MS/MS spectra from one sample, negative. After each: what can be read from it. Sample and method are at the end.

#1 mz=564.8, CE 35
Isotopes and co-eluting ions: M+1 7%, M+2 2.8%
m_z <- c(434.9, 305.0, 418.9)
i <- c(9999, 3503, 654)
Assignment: Reads as inorganic or metal-containing ion. Eluted at 605 s.

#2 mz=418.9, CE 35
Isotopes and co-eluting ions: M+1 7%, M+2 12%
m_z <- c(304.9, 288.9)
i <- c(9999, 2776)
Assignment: Reads as inorganic or metal-containing ion. Eluted at 603 s.

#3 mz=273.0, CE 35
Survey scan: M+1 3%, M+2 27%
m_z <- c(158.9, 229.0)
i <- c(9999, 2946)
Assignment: Reads as inorganic or metal-containing ion. Eluted at 605 s.

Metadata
Listed for the study as a whole: food metagenome, blank sample
Instrument: LTQ-FT (Thermo Fisher Scientific)
Run details: organism: food metagenome; food: Yogurt
Study: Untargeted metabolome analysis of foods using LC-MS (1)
